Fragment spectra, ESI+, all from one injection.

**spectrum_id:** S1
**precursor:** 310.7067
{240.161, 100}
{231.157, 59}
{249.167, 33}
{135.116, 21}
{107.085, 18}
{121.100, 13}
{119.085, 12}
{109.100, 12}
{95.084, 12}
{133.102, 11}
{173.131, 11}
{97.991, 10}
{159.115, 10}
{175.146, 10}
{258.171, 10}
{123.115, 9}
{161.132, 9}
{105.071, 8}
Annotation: By mass alone: 107.085 C8H11+, 105.071 C8H9+. Elutes at 7.5 min.

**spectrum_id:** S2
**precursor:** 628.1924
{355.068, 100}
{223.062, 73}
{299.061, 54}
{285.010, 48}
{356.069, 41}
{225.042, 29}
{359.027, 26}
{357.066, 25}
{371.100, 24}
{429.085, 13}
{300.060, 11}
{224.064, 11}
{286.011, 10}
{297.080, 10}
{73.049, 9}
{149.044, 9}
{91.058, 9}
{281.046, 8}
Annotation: Reads as siloxane background ion. Elutes at 9.3 min.

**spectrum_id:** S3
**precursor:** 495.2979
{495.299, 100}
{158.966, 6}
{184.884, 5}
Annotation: Best ion formula, uncertain: C33H39N2O2+. This scan alone may not settle the call. Elutes at 9.5 min.

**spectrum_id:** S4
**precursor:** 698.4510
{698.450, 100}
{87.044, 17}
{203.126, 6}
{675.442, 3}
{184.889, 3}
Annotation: Reads as siloxane background ion. This scan alone may not settle the call. Elutes at 9.7 min.

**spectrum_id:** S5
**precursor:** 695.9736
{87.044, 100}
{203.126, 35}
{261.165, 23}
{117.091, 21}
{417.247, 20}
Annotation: By mass alone: 117.091 C6H13O2+, 87.044 C4H7O2+. Elutes at 9.7 min.

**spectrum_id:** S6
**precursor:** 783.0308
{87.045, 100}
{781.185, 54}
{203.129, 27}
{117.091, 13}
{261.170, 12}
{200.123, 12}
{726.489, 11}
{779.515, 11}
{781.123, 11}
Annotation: By mass alone: 117.091 C6H13O2+, 87.045 C4H7O2+. Elutes at 10.2 min.

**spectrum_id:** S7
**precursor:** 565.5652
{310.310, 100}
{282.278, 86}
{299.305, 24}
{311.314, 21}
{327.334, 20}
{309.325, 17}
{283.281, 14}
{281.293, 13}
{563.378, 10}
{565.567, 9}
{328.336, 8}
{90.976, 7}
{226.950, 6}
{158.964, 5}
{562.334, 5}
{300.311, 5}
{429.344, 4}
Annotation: Likely N-[2-(hexadecanoylamino)ethyl]octadecanamide, CCCCCCCCCCCCCCCCCC(=O)NCCNC(=O)CCCCCCCCCCCCCCC or a close isomer (C36H72N2O2, [M+H]+). Class: Fatty Acyls. Elutes at 10.3 min.
Structure candidates for C36H72N2O2 [M+H]+, most likely first: N-[2-(hexadecanoylamino)ethyl]octadecanamide, CCCCCCCCCCCCCCCCCC(=O)NCCNC(=O)CCCCCCCCCCCCCCC, p=0.73; not listed, p=0.27
Peak assignments: m/z 281.293 C18H37N2+; m/z 282.278 C18H36NO+; m/z 299.305 C18H39N2O+; m/z 309.325 C20H41N2+; m/z 310.310 C20H40NO+; m/z 327.334 C20H43N2O+; m/z 565.567 C36H73N2O2+ precursor

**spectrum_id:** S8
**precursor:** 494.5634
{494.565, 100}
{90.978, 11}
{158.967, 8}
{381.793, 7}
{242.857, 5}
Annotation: Best ion formula, uncertain: C34H72N+. Elutes at 10.5 min.

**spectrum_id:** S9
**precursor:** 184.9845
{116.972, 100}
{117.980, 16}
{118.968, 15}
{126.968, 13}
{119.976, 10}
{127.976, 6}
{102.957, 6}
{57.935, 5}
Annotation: Reads as inorganic or metal-containing ion. Elutes at 10.6 min.

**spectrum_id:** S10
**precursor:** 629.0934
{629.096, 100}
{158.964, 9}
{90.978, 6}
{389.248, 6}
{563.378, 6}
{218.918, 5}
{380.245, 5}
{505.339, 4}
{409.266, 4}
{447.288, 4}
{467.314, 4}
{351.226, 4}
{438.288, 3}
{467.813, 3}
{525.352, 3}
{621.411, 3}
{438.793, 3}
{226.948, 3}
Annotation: Reads as inorganic or metal-containing ion. This scan alone may not settle the call. Elutes at 11.0 min.

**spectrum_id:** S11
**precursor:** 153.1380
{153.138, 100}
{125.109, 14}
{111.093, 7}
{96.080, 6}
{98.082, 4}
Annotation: Composition C9H17N2+; not identified further. This scan alone may not settle the call. Elutes at 11.1 min.

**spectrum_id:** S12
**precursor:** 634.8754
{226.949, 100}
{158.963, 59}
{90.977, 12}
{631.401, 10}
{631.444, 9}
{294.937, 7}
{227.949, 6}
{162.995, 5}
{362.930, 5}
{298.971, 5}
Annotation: Reads as inorganic or metal-containing ion. Elutes at 11.3 min.

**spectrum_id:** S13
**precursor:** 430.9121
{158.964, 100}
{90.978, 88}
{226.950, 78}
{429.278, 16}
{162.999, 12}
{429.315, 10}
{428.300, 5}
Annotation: Probably not a sample metabolite as such: salt cluster ion, C6H6O12Na7+. Elutes at 11.4 min.

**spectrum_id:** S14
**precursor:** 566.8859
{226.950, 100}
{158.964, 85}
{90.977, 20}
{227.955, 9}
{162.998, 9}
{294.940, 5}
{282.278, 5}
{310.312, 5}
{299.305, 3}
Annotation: Reads as inorganic or metal-containing ion. Elutes at 11.5 min.

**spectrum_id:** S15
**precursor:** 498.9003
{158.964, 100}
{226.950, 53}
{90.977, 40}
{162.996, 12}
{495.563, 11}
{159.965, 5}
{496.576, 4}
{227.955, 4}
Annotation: Probably not a sample metabolite as such: salt cluster ion, C7H3O10F6Na6+. Elutes at 11.5 min.

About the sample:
Source: Mus musculus
Instrument: maXis
Preparation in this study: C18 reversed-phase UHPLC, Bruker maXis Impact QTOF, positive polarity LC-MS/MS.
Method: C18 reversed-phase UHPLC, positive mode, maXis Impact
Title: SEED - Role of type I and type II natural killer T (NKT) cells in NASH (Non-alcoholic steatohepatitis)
